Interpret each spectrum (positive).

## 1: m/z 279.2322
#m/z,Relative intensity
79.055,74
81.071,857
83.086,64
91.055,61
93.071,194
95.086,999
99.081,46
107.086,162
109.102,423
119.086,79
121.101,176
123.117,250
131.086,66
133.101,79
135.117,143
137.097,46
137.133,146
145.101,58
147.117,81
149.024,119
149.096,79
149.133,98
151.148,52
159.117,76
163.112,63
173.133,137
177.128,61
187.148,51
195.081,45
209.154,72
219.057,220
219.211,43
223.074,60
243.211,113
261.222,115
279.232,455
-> Probably FA 18:3, C18H30O2, as [M+H]+. It comes off at 577 s.
Annotated peaks: 79.055 = C6H7+; 81.071 = C6H9+; 83.086 = C6H11+; 91.055 = C7H7+; 93.071 = C7H9+; 95.086 = C7H11+; 99.081 = C6H11O+; 107.086 = C8H11+; 109.102 = C8H13+; 119.086 = C9H11+; 121.101 = C9H13+; 123.117 = C9H15+; 131.086 = C10H11+; 133.101 = C10H13+; 135.117 = C10H15+; 137.097 = C9H13O+; 137.133 = C10H17+; 145.101 = C11H13+; 147.117 = C11H15+; 149.096 = C10H13O+; 149.133 = C11H17+; 151.148 = C11H19+; 163.112 = C11H15O+; 177.128 = C12H17O+; 209.154 = C13H21O2+ (loss of C5H10); 219.211 = C16H27+ (loss of C2H4O2); 243.211 = C18H27+ (loss of 2 H2O); 261.222 = C18H29O+ (loss of H2O); 279.232 = C18H31O2+ precursor

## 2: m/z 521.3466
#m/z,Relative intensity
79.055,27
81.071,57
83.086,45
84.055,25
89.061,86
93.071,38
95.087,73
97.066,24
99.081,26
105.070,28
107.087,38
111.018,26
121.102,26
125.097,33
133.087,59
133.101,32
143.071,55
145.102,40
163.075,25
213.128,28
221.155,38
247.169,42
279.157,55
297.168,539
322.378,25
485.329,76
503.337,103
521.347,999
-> Likely formula C28H50O7 ([M+Na]+, ion C28H50NaO7+). It comes off at 578 s.
Annotated peaks: 79.055 = C6H7+; 81.071 = C6H9+; 83.086 = C6H11+; 93.071 = C7H9+; 95.087 = C7H11+; 99.081 = C6H11O+; 105.070 = C8H9+; 107.087 = C8H11+; 121.102 = C9H13+; 125.097 = C8H13O+; 133.101 = C10H13+; 143.071 = C7H11O3+; 145.102 = C11H13+; 213.128 = C15H17O+; 221.155 = C14H21O2+; 247.169 = C14H24NaO2+; 279.157 = C14H24NaO4+; 297.168 = C14H26NaO5+; 503.337 = C28H48NaO6+ (loss of H2O); 521.347 = C28H50NaO7+ precursor

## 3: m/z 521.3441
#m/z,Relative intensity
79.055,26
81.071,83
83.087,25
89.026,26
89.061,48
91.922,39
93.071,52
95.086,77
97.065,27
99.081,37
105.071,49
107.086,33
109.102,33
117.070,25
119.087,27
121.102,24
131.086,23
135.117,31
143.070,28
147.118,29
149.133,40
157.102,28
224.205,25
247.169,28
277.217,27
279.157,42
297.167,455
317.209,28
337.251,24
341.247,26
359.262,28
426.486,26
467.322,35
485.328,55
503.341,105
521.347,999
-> Likely formula C28H50O7 ([M+Na]+, ion C28H50NaO7+). It comes off at 579 s.
Annotated peaks: 79.055 = C6H7+; 81.071 = C6H9+; 83.087 = C6H11+; 93.071 = C7H9+; 95.086 = C7H11+; 97.065 = C6H9O+; 99.081 = C6H11O+; 105.071 = C8H9+; 107.086 = C8H11+; 109.102 = C8H13+; 117.070 = C9H9+; 119.087 = C9H11+; 121.102 = C9H13+; 131.086 = C10H11+; 135.117 = C10H15+; 143.070 = C7H11O3+; 147.118 = C11H15+; 149.133 = C11H17+; 157.102 = C12H13+; 247.169 = C14H24NaO2+; 277.217 = C18H29O2+; 279.157 = C14H24NaO4+; 297.167 = C14H26NaO5+; 317.209 = C18H30NaO3+; 341.247 = C21H34NaO2+; 521.347 = C28H50NaO7+ precursor

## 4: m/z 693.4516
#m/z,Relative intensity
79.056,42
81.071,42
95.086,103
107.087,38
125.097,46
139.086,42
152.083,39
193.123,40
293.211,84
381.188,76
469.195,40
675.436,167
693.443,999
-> Low-mass fragments fit 125.097 C8H13O+, 107.087 C8H11+, 95.086 C7H11+, 81.071 C6H9+. It comes off at 579 s.

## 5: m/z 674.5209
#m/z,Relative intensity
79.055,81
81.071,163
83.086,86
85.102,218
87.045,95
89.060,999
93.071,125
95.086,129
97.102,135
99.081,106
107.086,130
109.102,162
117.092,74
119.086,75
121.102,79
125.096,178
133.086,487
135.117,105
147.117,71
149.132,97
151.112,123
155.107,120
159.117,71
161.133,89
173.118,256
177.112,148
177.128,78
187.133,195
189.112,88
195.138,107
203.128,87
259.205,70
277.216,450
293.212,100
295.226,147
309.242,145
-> Candidate ion formulas, none certain: C37H72NO9+ 0.71. Under C37H72NO9+: fragment formulas: 293.212 C18H29O3+, 277.216 C18H29O2+, 259.205 C18H27O+, 203.128 C10H19O4+, 195.138 C12H19O2+, 189.112 C9H17O4+, 187.133 C10H19O3+, 177.128 C12H17O+, 173.118 C9H17O3+, 161.133 C12H17+, 159.117 C12H15+, 155.107 C9H15O2+, 151.112 C10H15O+, 149.132 C11H17+, 147.117 C11H15+, 135.117 C10H15+, 125.096 C8H13O+, 121.102 C9H13+, 119.086 C9H11+, 117.092 C6H13O2+, 109.102 C8H13+, 107.086 C8H11+, 99.081 C6H11O+, 97.102 C7H13+, 95.086 C7H11+, 93.071 C7H9+, 87.045 C4H7O2+, 85.102 C6H13+, 83.086 C6H11+, 81.071 C6H9+, 79.055 C6H7+. It comes off at 581 s.

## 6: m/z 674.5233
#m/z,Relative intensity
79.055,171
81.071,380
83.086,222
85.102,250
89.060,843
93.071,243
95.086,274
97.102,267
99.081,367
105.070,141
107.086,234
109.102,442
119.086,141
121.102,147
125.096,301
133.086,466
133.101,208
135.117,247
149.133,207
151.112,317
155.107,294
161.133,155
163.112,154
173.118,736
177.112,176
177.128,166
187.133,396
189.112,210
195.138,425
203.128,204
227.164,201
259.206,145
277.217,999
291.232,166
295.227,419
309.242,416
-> Candidate ion formulas, none certain: C37H72NO9+ 0.22. Low-mass fragments fit 161.133 C12H17+, 149.133 C11H17+, 135.117 C10H15+, 133.101 C10H13+, 133.086 C6H13O3+, 121.102 C9H13+, 119.086 C9H11+, 109.102 C8H13+, 107.086 C8H11+, 105.070 C8H9+, 99.081 C6H11O+, 97.102 C7H13+, 95.086 C7H11+, 93.071 C7H9+, 89.060 C4H9O2+, 85.102 C6H13+, 83.086 C6H11+, 81.071 C6H9+, 79.055 C6H7+. Often a marker: 133.086 (polyethylene glycol unit), 89.060 (polyethylene glycol unit); isomers are possible. It comes off at 583 s.

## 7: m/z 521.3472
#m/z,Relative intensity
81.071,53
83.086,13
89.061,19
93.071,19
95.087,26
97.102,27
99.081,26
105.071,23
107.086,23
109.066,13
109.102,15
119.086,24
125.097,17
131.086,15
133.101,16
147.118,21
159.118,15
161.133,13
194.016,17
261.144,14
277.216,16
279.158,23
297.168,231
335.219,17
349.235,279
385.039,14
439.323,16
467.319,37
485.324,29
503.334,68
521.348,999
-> Tentative composition C28H50NaO7+. It comes off at 583 s.
Annotated peaks: 81.071 = C6H9+; 83.086 = C6H11+; 93.071 = C7H9+; 95.087 = C7H11+; 97.102 = C7H13+; 99.081 = C6H11O+; 105.071 = C8H9+; 107.086 = C8H11+; 109.066 = C7H9O+; 109.102 = C8H13+; 119.086 = C9H11+; 125.097 = C8H13O+; 131.086 = C10H11+; 133.101 = C10H13+; 147.118 = C11H15+; 159.118 = C12H15+; 161.133 = C12H17+; 277.216 = C16H30NaO2+; 279.158 = C14H24NaO4+; 297.168 = C14H26NaO5+; 335.219 = C18H32NaO4+; 349.235 = C19H34NaO4+; 503.334 = C28H48NaO6+ (loss of H2O); 521.348 = C28H50NaO7+ precursor

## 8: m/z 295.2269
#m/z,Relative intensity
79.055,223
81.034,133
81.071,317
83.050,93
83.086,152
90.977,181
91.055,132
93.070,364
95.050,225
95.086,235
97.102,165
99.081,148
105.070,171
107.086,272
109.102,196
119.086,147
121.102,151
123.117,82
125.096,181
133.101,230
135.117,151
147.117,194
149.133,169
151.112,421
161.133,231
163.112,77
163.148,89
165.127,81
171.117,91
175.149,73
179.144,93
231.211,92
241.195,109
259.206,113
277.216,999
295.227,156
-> Likely formula C18H30O3 ([M+H]+, ion C18H31O3+). Likely class: Fatty Acyls. It comes off at 587 s.
Annotated peaks: 79.055 = C6H7+; 81.034 = C5H5O+; 81.071 = C6H9+; 83.050 = C5H7O+; 83.086 = C6H11+; 91.055 = C7H7+; 93.070 = C7H9+; 95.050 = C6H7O+; 95.086 = C7H11+; 97.102 = C7H13+; 99.081 = C6H11O+; 105.070 = C8H9+; 107.086 = C8H11+; 109.102 = C8H13+; 119.086 = C9H11+; 121.102 = C9H13+; 123.117 = C9H15+; 125.096 = C8H13O+; 133.101 = C10H13+; 135.117 = C10H15+; 147.117 = C11H15+; 149.133 = C11H17+; 151.112 = C10H15O+; 161.133 = C12H17+; 163.112 = C11H15O+; 163.148 = C12H19+; 165.127 = C11H17O+; 175.149 = C13H19+; 179.144 = C12H19O+; 231.211 = C17H27+ (loss of CH2O2 + H2O); 241.195 = C18H25+ (loss of 3 H2O); 259.206 = C18H27O+ (loss of 2 H2O); 277.216 = C18H29O2+ (loss of H2O); 295.227 = C18H31O3+ precursor

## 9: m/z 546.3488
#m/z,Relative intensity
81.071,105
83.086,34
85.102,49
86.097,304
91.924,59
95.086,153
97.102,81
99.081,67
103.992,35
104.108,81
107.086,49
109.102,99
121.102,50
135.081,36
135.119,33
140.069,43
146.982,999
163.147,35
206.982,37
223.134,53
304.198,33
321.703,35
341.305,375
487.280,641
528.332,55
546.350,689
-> Low-mass fragments fit 109.102 C8H13+, 104.108 C5H14NO+, 99.081 C6H11O+, 97.102 C7H13+, 95.086 C7H11+, 86.097 C5H12N+, 81.071 C6H9+. Often a marker: 86.097 (leucine or isoleucine immonium); isomers are possible. It comes off at 587 s.

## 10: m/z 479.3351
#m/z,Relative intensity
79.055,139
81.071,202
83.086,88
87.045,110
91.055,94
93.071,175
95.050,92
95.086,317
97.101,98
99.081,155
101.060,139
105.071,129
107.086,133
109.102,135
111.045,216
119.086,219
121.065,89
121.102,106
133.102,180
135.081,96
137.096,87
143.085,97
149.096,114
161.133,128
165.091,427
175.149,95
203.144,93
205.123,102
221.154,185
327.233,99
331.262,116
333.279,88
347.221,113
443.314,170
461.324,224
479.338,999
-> Candidate ion formulas, none certain: C26H48NaO6+ 0.57. If right, neutral C26H48O6, [M+Na]+. Under C26H48NaO6+: peaks explained: 461.324 C26H46NaO5+, 347.221 C19H32NaO4+, 331.262 C20H36NaO2+, 221.154 C14H21O2+, 205.123 C13H17O2+, 203.144 C14H19O+, 175.149 C13H19+, 165.091 C10H13O2+, 161.133 C12H17+, 149.096 C10H13O+, 143.085 C11H11+, 137.096 C9H13O+, 135.081 C9H11O+, 133.102 C10H13+, 121.102 C9H13+, 121.065 C8H9O+, 119.086 C9H11+, 111.045 C6H7O2+, 109.102 C8H13+, 107.086 C8H11+, 105.071 C8H9+, 101.060 C5H9O2+, 99.081 C6H11O+, 97.101 C7H13+, 95.086 C7H11+, 95.050 C6H7O+, 93.071 C7H9+, 91.055 C7H7+, 87.045 C4H7O2+, 83.086 C6H11+, 81.071 C6H9+, 79.055 C6H7+. Mass differences fit H2O to 461.324, 2 H2O to 443.314, C6H10O4 to 333.279. It comes off at 595 s.

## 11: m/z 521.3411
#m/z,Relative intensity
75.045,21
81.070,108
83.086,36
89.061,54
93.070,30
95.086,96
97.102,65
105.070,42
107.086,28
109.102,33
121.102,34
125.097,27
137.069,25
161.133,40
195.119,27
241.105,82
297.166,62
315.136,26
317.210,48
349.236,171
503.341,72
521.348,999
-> Low-mass fragments fit 161.133 C12H17+, 125.097 C8H13O+, 121.102 C9H13+, 109.102 C8H13+, 107.086 C8H11+, 105.070 C8H9+, 97.102 C7H13+, 95.086 C7H11+, 93.070 C7H9+, 89.061 C4H9O2+, 83.086 C6H11+, 81.070 C6H9+. Often a marker: 89.061 (polyethylene glycol unit); isomers are possible. It comes off at 601 s.

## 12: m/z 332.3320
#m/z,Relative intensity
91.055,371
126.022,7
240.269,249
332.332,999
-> [M]+ of C23H42N; a weak lead is Benzyl-dimethyl-tetradecylammonium, CCCCCCCCCCCCCC[N+](C)(C)Cc1ccccc1 or something close to it. Likely class: Benzene and substituted derivatives. It comes off at 602 s.
Annotated peaks: 91.055 = C7H7+; 240.269 = C16H34N+ (loss of C7H8); 332.332 = C23H42N+ precursor
Structure candidates, most likely first: Benzyl-dimethyl-tetradecylammonium, CCCCCCCCCCCCCC[N+](C)(C)Cc1ccccc1 as [M]+, p=58%; Piptamine(antibiotic), CCCCCCCCCCCCCCCN(C)Cc1ccccc1 as [M+H]+, p=4%; N-benzylhexadecan-1-amine, CCCCCCCCCCCCCCCCNCc1ccccc1 as [M+H]+, p=4%; something else, p=34%

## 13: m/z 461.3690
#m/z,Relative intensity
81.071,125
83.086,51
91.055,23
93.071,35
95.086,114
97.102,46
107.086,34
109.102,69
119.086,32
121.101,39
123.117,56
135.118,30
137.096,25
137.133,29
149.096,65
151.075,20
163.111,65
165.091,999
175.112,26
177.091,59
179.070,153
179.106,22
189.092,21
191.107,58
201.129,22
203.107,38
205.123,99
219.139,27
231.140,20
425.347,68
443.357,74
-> Low-mass fragments fit 123.117 C9H15+, 109.102 C8H13+, 95.086 C7H11+, 83.086 C6H11+, 81.071 C6H9+. It comes off at 604 s.

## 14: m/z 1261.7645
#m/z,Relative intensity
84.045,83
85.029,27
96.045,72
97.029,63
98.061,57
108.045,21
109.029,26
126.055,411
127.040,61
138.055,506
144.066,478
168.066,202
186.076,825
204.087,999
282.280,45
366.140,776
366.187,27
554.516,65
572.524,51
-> Tentative composition C60H113N2O25+. Another ion of the same compound would help confirm this. It comes off at 613 s.
Annotated peaks: 84.045 = C4H6NO+; 96.045 = C5H6NO+; 97.029 = C5H5O2+; 98.061 = C5H8NO+; 126.055 = C6H8NO2+; 127.040 = C6H7O3+; 138.055 = C7H8NO2+; 144.066 = C6H10NO3+; 168.066 = C8H10NO3+; 186.076 = C8H12NO4+; 204.087 = C8H14NO5+; 282.280 = C18H36NO+; 366.140 = C14H24NO10+

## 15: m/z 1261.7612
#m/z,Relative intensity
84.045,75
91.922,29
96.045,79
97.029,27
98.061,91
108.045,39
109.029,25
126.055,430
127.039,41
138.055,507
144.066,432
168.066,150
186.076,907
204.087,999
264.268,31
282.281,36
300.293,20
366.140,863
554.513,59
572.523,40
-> Tentative composition C60H113N2O25+. Another ion of the same compound would help confirm this. It comes off at 614 s.
Annotated peaks: 84.045 = C4H6NO+; 96.045 = C5H6NO+; 98.061 = C5H8NO+; 126.055 = C6H8NO2+; 127.039 = C6H7O3+; 138.055 = C7H8NO2+; 144.066 = C6H10NO3+; 168.066 = C8H10NO3+; 186.076 = C8H12NO4+; 204.087 = C8H14NO5+; 366.140 = C14H24NO10+

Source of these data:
Organism: Mus musculus
Instrument: Q Exactive
This injection: health: healthy; material: feces; extract: methanol-water (4:1); method: C18 reverse phase, positive ESI, Q Exactive
Study: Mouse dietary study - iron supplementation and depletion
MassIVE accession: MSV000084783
